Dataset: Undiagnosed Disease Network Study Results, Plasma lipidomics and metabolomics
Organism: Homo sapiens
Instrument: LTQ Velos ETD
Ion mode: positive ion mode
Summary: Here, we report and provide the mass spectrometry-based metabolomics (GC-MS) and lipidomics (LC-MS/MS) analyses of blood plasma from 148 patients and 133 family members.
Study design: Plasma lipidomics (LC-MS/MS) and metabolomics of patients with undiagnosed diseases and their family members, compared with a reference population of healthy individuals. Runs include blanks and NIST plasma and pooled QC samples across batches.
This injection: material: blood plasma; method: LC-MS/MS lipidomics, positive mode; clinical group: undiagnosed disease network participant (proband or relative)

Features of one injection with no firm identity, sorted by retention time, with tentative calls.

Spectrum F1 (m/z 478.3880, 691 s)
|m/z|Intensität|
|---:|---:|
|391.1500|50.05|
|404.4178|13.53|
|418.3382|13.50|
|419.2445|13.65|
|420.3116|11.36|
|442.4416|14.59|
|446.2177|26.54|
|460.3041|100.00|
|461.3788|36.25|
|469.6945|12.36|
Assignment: Best ion formula, uncertain: C29H52NO4+. Much of the strong signal is not assigned to this ion.

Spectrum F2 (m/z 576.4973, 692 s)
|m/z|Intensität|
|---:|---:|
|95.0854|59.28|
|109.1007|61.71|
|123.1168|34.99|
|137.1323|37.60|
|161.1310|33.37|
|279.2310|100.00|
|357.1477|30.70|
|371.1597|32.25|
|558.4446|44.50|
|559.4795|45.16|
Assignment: Best ion formula, uncertain: C36H66NO4+.

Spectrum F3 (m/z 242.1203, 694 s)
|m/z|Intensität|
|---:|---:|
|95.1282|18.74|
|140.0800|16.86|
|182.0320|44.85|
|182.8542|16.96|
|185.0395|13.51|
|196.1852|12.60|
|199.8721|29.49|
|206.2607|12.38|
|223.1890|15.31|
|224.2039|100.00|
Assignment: Best ion formula, uncertain: C12H20NO2S+. A better scan would help confirm this. Much of the strong signal is not assigned to this ion.

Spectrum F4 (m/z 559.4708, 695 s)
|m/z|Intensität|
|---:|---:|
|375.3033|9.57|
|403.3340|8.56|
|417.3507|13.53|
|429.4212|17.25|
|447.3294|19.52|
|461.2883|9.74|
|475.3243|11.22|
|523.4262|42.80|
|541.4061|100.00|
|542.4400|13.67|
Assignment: Best ion formula, uncertain: C36H63O4+. A better scan would help confirm this. Much of the strong signal is not assigned to this ion.

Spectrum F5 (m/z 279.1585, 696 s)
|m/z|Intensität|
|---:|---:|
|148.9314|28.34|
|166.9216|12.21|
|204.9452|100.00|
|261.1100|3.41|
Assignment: Best ion formula, uncertain: C16H23O4+. Much of the strong signal is not assigned to this ion.

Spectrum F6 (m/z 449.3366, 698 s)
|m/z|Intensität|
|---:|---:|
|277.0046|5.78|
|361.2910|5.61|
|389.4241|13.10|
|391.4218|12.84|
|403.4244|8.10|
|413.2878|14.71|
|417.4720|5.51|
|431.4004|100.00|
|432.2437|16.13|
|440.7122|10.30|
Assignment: Best ion formula, uncertain: C26H45N2O4+. A better scan would help confirm this. Much of the strong signal is not assigned to this ion.

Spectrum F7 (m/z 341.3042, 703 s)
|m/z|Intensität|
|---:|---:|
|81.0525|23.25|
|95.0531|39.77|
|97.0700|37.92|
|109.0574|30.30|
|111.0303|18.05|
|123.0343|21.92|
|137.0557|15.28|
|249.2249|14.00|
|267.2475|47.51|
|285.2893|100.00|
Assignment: Best ion formula, uncertain: C21H41O3+. A better scan would help confirm this. Much of the strong signal is not assigned to this ion.

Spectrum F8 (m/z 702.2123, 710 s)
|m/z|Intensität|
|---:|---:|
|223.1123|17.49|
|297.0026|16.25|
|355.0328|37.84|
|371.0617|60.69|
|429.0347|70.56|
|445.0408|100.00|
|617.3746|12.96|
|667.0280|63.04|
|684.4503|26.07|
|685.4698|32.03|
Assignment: Likely siloxane background ion. A better scan would help confirm this.

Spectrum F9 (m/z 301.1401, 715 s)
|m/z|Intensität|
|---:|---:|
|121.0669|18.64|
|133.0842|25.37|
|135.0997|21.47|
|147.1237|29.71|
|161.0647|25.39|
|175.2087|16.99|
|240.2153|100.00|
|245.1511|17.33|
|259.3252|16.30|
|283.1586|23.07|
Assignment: Composition C16H22NaO4+; not identified further. A better scan would help confirm this. Much of the strong signal is not assigned to this ion.

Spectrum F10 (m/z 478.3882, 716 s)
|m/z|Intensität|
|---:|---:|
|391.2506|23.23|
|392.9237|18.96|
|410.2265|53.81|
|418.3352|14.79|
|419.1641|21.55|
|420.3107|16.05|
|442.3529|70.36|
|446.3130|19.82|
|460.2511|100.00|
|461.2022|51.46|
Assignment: Best ion formula, uncertain: C29H52NO4+. A better scan would help confirm this. Much of the strong signal is not assigned to this ion.

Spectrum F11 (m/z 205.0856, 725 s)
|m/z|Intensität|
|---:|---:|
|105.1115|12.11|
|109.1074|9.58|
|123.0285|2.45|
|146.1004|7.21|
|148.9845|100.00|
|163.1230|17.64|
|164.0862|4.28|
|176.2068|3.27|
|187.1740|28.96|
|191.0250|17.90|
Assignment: Best ion formula, uncertain: C12H13O3+. A better scan would help confirm this. Much of the strong signal is not assigned to this ion.

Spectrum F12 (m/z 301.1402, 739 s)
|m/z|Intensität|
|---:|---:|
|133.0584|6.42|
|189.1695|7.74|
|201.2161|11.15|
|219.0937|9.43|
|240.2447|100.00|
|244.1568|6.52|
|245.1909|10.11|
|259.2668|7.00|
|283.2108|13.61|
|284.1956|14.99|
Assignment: Composition C16H22NaO4+; not identified further. Another ion of the same compound would help confirm this. Much of the strong signal is not assigned to this ion.

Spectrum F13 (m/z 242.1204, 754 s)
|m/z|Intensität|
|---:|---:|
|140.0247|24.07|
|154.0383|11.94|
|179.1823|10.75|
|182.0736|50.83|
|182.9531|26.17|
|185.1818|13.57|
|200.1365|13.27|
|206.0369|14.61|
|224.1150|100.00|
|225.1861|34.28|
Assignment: Best ion formula, uncertain: C12H20NO2S+. A better scan would help confirm this. Much of the strong signal is not assigned to this ion.

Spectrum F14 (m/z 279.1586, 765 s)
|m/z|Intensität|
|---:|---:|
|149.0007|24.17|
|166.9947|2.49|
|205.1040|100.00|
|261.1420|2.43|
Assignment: Composition C16H23O4+; not identified further. A better scan would help confirm this. Much of the strong signal is not assigned to this ion.

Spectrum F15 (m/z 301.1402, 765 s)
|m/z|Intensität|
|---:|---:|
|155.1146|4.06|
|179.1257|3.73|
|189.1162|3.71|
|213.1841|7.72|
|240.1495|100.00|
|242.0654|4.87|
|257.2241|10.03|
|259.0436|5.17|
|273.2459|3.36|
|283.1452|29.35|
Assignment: Best ion formula, uncertain: C16H22NaO4+.

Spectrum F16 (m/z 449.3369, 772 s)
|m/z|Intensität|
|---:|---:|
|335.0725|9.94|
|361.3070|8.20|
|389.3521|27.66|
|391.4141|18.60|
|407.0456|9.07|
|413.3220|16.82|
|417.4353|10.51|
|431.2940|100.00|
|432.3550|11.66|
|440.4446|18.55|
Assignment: Best ion formula, uncertain: C26H45N2O4+. A better scan would help confirm this. Much of the strong signal is not assigned to this ion.

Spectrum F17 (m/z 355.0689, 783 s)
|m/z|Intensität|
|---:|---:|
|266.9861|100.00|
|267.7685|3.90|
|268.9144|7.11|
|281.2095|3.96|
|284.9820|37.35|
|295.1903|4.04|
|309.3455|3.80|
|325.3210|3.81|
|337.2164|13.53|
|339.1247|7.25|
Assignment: Likely siloxane background ion. A better scan would help confirm this.

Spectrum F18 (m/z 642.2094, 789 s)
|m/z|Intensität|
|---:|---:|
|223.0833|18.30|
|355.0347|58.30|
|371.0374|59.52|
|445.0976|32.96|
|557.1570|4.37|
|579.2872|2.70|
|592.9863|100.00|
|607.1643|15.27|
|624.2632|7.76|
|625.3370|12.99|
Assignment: Likely siloxane background ion. A better scan would help confirm this.

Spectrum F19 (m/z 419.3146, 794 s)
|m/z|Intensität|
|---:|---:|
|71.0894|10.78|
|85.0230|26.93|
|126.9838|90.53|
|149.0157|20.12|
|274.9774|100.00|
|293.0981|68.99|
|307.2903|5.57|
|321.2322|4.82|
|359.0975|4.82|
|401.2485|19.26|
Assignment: Composition C26H43O4+; not identified further. A better scan would help confirm this. Much of the strong signal is not assigned to this ion.

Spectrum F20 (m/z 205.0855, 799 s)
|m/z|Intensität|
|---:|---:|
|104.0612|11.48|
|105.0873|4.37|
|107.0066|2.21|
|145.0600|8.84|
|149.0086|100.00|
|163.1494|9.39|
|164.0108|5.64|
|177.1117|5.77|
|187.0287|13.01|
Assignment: Best ion formula, uncertain: C12H13O3+. A better scan would help confirm this. Much of the strong signal is not assigned to this ion.

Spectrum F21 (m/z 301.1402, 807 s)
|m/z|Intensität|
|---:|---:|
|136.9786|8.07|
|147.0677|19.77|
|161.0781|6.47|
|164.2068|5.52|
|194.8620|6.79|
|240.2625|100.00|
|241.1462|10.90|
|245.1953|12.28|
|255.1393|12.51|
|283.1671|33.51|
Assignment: Composition C16H22NaO4+; not identified further. Another ion of the same compound would help confirm this.

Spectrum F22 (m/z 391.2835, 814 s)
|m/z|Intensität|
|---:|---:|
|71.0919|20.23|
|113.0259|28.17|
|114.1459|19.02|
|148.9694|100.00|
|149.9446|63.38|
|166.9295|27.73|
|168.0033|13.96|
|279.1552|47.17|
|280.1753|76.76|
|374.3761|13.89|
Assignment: Best ion formula, uncertain: C24H39O4+. A better scan would help confirm this. Much of the strong signal is not assigned to this ion.

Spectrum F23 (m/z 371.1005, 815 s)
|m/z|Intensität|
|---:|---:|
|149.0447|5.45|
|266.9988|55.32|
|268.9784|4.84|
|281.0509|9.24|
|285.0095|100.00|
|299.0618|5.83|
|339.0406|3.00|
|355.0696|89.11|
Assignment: Likely siloxane background ion. A better scan would help confirm this.

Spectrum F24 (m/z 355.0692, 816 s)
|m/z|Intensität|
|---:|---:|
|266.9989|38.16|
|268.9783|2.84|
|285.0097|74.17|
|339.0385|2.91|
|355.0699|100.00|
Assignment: Likely siloxane background ion.

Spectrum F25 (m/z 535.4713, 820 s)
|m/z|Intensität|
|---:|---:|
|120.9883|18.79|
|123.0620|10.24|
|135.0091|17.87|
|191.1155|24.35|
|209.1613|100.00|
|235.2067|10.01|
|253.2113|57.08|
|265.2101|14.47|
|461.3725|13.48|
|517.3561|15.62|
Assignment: Best ion formula, uncertain: C34H63O4+. A better scan would help confirm this. Much of the strong signal is not assigned to this ion.

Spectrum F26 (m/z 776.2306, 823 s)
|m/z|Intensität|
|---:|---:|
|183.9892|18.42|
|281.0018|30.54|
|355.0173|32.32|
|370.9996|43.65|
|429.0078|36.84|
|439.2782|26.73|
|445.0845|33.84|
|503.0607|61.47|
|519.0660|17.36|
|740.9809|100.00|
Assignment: Likely siloxane background ion. A better scan would help confirm this.

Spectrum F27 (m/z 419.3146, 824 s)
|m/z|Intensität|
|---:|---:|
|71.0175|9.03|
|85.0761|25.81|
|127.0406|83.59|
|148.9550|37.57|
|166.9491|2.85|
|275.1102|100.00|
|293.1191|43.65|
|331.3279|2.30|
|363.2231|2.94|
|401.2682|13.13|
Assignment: Composition C26H43O4+; not identified further. A better scan would help confirm this. Much of the strong signal is not assigned to this ion.

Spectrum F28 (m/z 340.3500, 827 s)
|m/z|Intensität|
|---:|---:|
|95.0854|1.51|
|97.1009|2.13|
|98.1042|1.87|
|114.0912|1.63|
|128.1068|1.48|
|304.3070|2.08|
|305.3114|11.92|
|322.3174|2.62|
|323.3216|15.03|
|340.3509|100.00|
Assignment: By mass alone: 128.1068 C7H14NO+, 114.0912 C6H12NO+, 97.1009 C7H13+, 95.0854 C7H11+. No confident formula. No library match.

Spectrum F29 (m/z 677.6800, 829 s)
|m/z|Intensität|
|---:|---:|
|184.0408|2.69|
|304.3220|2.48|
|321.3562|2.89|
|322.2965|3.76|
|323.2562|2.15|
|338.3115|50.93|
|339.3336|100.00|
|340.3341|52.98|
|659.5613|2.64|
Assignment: Best ion formula, uncertain: C44H87N2O2+. The selected precursor is its M+2 isotope peak.

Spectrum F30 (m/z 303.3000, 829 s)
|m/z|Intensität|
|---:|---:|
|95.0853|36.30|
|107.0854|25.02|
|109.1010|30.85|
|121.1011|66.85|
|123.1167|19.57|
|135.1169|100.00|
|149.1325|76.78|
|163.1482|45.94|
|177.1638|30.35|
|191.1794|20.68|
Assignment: By mass alone: 95.0853 C7H11+. Tentative formulas, best first: C17H39N2O2+, score 0.27. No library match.

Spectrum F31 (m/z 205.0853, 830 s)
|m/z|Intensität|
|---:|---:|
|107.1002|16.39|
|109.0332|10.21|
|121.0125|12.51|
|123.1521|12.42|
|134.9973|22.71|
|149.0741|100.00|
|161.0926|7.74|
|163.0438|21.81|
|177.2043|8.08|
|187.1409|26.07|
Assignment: Composition C12H13O3+; not identified further. A better scan would help confirm this. Much of the strong signal is not assigned to this ion.

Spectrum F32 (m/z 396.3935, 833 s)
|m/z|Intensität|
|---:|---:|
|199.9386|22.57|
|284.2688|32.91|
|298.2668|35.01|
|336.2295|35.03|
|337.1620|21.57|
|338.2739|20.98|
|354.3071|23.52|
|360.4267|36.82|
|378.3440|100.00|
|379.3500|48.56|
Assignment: No confident formula. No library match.

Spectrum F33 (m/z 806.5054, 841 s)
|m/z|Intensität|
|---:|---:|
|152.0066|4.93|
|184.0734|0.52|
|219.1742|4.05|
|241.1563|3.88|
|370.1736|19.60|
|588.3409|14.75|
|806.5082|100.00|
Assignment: Tentatively CC(C)Cc1cc(Cn2c(=O)n(Cc3cc(CC(C)C)c(O)c(C(C)(C)C)c3)c(=O)n(Cc3cc(CC(C)C)c(O)c(C(C)(C)C)c3)c2=O)cc(C(C)(C)C)c1O or a related isomer (C48H69N3O6, [M+Na]+).
Structure candidates for C48H69N3O6 [M+Na]+, most likely first: Irganox 3114, CC(C)(C)c1cc(Cn2c(=O)n(Cc3cc(C(C)(C)C)c(O)c(C(C)(C)C)c3)c(=O)n(Cc3cc(C(C)(C)C)c(O)c(C(C)(C)C)c3)c2=O)cc(C(C)(C)C)c1O, p=30% | CC(C)Cc1cc(Cn2c(=O)n(Cc3cc(CC(C)C)c(O)c(C(C)(C)C)c3)c(=O)n(Cc3cc(CC(C)C)c(O)c(C(C)(C)C)c3)c2=O)cc(C(C)(C)C)c1O, p=3% | other, p=67%
Peak assignments: 806.5082: C48H69N3NaO6+ precursor | 370.1736: C18H25N3NaO4+ | 241.1563: C15H22NaO+ | 219.1742: C15H23O+ | 152.0066: C3H3N3NaO3+

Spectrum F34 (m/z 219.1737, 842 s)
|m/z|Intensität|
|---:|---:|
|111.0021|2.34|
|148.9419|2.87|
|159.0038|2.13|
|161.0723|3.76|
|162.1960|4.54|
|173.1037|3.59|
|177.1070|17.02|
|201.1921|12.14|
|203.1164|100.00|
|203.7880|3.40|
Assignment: Best ion formula, uncertain: C15H23O+. A better scan would help confirm this. Much of the strong signal is not assigned to this ion.
